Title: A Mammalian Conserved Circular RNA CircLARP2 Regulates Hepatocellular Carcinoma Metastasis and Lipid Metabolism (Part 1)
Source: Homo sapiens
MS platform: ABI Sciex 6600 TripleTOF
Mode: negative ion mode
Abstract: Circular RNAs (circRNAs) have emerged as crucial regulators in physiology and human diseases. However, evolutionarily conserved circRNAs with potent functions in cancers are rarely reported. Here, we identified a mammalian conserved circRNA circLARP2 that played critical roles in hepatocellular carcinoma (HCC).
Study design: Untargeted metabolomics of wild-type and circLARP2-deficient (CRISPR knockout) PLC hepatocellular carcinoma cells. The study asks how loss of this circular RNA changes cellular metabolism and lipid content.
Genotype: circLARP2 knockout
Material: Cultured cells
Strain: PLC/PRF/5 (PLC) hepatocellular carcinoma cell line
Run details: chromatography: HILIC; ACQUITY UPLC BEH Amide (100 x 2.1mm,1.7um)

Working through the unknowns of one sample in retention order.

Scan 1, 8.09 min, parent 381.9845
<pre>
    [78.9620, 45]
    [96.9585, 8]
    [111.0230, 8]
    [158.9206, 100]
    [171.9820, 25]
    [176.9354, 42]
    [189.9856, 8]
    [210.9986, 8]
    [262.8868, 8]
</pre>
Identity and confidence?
Likely inorganic or metal-containing ion. Estimated probability 0.80.

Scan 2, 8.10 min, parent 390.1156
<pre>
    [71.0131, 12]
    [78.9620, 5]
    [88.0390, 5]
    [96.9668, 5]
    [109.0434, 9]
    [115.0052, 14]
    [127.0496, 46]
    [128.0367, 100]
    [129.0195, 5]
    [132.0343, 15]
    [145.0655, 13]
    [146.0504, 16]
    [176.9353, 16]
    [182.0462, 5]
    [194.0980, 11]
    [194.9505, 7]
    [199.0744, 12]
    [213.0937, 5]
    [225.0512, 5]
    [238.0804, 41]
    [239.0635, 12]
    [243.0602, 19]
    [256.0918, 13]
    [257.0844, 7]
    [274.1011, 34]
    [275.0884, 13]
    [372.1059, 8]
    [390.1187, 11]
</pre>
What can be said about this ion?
[M-H]- of C14H21N3O10; a weak lead is Glu-Glu-Asp, NC(CCC(=O)O)C(=O)NC(CCC(=O)O)C(=O)NC(CC(=O)O)C(=O)O or something close to it. Estimated probability 0.51.
Annotated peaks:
  m/z 390.1187 precursor
  m/z 372.1059 C14H18N3O9- loss of H2O
  m/z 275.0884 C10H15N2O7-
  m/z 256.0918 C10H14N3O5-
  m/z 243.0602 C9H11N2O6-
  m/z 225.0512 C9H9N2O5-
  m/z 182.0462 C8H8NO4-
  m/z 145.0655 C10H9O-
  m/z 129.0195 C5H5O4-
  m/z 128.0367 C5H6NO3-
  m/z 127.0496 C5H7N2O2-
  m/z 115.0052 C4H3O4-
  m/z 88.0390 C3H6NO2-
  m/z 71.0131 C3H3O2-
Ranked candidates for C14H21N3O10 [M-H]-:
  Glu-Glu-Asp, NC(CCC(=O)O)C(=O)NC(CCC(=O)O)C(=O)NC(CC(=O)O)C(=O)O (12%)
  none of these (88%)

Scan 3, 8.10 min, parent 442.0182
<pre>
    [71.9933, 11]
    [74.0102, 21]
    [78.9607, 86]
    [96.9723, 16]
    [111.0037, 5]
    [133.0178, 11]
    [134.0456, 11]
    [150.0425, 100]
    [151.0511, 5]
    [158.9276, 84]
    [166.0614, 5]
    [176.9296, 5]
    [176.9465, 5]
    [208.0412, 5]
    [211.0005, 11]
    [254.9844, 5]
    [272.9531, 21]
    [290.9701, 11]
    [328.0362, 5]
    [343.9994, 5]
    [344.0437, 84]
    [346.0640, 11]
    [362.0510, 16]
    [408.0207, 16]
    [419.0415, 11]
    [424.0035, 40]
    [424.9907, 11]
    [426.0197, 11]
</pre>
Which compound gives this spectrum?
[M-H]- of C10H15N5O11P2; best candidate, uncertain: Guanosine diphosphate, Nc1nc(=O)c2ncn(C3OC(COP(=O)(O)OP(=O)(O)O)C(O)C3O)c2[nH]1.

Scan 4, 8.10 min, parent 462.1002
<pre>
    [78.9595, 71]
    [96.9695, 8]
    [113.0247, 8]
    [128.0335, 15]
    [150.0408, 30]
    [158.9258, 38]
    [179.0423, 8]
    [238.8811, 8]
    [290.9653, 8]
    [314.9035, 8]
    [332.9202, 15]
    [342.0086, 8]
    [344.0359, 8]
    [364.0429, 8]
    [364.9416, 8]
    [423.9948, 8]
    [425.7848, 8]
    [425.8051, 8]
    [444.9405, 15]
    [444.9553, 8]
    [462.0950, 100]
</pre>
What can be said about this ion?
Likely inorganic or metal-containing ion. Estimated probability 0.65.

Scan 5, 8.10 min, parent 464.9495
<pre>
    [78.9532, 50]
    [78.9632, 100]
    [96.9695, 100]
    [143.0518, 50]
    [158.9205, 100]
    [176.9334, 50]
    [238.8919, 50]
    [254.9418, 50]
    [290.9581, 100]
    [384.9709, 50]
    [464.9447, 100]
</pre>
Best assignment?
Likely inorganic or metal-containing ion. Estimated probability 0.65.

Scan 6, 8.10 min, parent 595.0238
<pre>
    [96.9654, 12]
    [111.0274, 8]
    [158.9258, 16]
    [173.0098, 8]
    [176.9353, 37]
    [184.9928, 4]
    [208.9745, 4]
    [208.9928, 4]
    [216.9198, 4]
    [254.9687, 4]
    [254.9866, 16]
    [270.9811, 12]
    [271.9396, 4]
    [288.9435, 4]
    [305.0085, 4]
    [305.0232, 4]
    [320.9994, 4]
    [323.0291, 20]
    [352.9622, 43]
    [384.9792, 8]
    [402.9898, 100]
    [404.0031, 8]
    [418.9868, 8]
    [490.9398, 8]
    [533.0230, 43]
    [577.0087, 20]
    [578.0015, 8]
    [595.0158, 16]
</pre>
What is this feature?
Ion formula probably C15H21N2O19P2-. This ion alone may not settle the call. Estimated probability 0.59.
Annotated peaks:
  m/z 595.0158 precursor
  m/z 577.0087 C15H19N2O18P2- loss of H2O
  m/z 490.9398 C10H9N2O17P2-
  m/z 173.0098 C6H5O6-

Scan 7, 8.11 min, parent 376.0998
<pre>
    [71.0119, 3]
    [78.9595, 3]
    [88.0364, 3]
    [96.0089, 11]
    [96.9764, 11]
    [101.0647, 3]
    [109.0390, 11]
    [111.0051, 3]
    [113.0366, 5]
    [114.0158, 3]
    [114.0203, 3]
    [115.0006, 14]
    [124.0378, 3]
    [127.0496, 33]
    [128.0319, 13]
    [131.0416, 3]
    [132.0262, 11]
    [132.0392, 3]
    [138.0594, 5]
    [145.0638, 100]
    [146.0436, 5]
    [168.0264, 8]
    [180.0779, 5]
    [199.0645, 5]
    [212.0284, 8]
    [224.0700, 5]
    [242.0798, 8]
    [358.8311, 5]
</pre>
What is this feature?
C13H18N3O10-; most likely C13H19N3O10 as [M-H]-. No structure assigned. Likely class: Carboxylic acids and derivatives. This scan alone may not settle the call. Estimated probability 0.91.
Annotated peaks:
  m/z 180.0779 C8H10N3O2-
  m/z 127.0496 C5H7N2O2-
  m/z 113.0366 C4H5N2O2-
  m/z 109.0390 C5H5N2O-
  m/z 96.0089 C4H2NO2-
Ranked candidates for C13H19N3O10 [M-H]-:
  Glu-Asp-Asp, NC(CCC(=O)O)C(=O)NC(CC(=O)O)C(=O)NC(CC(=O)O)C(=O)O (17%)
  NC(CCC(=O)NC(CC(=O)O)C(=O)NC(CC(=O)O)C(=O)O)C(=O)O (in silico) (14%)
  none of these (69%)

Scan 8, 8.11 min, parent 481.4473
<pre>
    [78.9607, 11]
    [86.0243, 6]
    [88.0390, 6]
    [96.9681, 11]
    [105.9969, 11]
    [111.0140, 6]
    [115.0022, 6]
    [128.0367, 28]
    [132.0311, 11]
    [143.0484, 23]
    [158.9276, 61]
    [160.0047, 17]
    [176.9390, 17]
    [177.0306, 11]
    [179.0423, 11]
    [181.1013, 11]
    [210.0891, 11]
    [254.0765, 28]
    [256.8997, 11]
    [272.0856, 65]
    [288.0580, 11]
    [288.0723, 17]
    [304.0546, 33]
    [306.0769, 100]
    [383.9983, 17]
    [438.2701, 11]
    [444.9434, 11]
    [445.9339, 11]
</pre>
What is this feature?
Low-mass fragments fit 115.0022 C4H3O4-, 88.0390 C3H6NO2-, 86.0243 C3H4NO2-. No confident formula. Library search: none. The spectrum may be mixed.

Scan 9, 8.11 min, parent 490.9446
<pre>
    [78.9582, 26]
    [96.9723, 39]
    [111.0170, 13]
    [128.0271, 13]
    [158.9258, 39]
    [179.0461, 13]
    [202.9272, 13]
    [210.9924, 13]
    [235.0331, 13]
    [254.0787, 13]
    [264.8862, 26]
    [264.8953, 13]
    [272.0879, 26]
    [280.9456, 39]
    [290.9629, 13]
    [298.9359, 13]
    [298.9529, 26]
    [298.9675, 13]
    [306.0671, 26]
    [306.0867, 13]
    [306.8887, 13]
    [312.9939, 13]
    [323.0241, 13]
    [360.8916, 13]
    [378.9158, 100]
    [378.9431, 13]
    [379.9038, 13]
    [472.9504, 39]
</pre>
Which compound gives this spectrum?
Likely inorganic or metal-containing ion. Estimated probability 0.65.

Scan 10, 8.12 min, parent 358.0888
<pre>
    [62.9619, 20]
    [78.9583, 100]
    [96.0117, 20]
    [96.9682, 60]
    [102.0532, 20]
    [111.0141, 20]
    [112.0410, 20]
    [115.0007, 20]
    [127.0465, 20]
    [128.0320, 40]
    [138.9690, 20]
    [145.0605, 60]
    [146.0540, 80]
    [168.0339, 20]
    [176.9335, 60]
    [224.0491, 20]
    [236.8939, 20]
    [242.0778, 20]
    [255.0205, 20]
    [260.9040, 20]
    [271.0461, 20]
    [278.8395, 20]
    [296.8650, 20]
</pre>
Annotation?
Ion formula C13H16N3O9-; adduct and structure open. This ion alone may not settle the call. Much of the strong signal is not assigned to this ion.

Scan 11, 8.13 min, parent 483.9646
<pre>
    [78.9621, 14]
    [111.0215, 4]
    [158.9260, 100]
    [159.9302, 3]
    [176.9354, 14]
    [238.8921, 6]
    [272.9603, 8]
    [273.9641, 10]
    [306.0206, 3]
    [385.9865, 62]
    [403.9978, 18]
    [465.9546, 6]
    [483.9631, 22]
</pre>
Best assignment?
Likely inorganic or metal-containing ion. Estimated probability 0.80.

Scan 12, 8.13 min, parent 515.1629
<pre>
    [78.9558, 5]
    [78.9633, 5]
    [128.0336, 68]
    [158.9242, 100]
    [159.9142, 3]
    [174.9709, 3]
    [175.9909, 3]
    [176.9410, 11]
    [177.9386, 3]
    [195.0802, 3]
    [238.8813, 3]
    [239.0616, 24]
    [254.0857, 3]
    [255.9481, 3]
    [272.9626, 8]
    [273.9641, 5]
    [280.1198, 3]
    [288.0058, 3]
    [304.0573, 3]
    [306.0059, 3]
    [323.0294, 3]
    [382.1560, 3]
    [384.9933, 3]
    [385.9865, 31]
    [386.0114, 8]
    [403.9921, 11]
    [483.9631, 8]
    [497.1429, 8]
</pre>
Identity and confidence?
Ion formula probably C20H27N4O12-. This scan alone may not settle the call. Much of the strong signal is not assigned to this ion.

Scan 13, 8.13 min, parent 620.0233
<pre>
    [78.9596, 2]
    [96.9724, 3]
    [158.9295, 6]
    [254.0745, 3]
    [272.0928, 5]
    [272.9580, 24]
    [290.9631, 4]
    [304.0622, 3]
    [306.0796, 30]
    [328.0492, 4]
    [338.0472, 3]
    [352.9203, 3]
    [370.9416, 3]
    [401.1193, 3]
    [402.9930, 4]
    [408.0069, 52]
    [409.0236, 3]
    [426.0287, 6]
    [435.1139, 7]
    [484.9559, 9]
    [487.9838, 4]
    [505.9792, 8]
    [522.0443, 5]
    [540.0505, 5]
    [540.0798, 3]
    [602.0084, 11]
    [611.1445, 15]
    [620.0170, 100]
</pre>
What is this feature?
Ion formula probably C15H21N5O16P3-.

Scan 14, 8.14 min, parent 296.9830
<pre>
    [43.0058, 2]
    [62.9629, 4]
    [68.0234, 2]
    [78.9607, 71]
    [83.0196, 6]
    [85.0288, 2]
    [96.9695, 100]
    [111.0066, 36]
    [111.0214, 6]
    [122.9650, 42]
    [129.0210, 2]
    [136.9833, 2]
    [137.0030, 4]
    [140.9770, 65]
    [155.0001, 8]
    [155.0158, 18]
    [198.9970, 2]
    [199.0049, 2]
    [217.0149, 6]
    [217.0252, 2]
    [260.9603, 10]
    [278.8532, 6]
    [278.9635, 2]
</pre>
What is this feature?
Likely inorganic or metal-containing ion. Estimated probability 0.80.

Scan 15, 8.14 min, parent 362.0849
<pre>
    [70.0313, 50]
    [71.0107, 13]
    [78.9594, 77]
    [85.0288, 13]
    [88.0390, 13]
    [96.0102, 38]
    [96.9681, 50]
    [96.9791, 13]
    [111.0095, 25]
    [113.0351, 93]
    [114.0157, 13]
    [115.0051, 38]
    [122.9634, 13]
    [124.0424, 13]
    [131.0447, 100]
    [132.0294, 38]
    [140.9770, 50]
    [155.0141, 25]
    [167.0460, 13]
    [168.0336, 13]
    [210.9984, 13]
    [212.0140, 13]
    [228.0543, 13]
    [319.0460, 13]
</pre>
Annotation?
C12H16N3O10-; most likely C12H17N3O10 as [M-H]-. No structure assigned. This scan alone may not settle the call. Estimated probability 0.92.
Annotated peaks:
  m/z 212.0140 C3H6N3O8-
  m/z 167.0460 C7H7N2O3-
  m/z 132.0294 C4H6NO4-
  m/z 131.0447 C4H7N2O3-
  m/z 115.0051 C4H3O4-
  m/z 113.0351 C4H5N2O2-
  m/z 111.0095 C5H3O3-
  m/z 96.0102 C4H2NO2-
  m/z 88.0390 C3H6NO2-
  m/z 85.0288 C4H5O2-
  m/z 70.0313 C3H4NO-
Ranked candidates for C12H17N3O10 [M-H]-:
  Asp-Asp-Asp, NC(CC(=O)O)C(=O)NC(CC(=O)O)C(=O)NC(CC(=O)O)C(=O)O (41%)
  none of these (59%)

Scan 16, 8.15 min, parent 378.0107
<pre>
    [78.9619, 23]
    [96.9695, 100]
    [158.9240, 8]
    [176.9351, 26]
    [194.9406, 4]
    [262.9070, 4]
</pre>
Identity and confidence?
Likely inorganic or metal-containing ion. Estimated probability 0.80.

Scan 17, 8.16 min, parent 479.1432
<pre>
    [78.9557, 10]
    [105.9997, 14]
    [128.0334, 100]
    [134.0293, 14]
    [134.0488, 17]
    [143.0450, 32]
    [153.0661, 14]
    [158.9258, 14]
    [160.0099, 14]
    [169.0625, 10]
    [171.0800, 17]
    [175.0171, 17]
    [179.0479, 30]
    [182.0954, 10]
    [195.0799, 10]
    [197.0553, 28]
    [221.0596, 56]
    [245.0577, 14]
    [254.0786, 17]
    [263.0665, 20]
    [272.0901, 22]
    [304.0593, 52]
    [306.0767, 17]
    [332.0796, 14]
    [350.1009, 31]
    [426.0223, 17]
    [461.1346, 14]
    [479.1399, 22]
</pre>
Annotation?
Mass differences fit H2O to 461.1346, C5H7NO3 to 350.1009. Low-mass fragments fit 143.0450 C5H7N2O3-. No confident formula. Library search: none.

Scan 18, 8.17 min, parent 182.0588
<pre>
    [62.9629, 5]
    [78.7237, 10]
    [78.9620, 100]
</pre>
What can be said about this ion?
Ion formula C5H13NO4P-; adduct and structure open. This ion alone may not settle the call. Much of the strong signal is not assigned to this ion.

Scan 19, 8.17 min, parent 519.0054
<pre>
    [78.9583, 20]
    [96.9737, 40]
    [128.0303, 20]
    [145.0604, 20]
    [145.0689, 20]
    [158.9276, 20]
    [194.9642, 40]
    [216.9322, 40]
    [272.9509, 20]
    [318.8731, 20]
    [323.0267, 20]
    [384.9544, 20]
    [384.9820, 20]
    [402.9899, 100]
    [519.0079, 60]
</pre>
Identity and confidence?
Likely inorganic or metal-containing ion. Estimated probability 0.65.
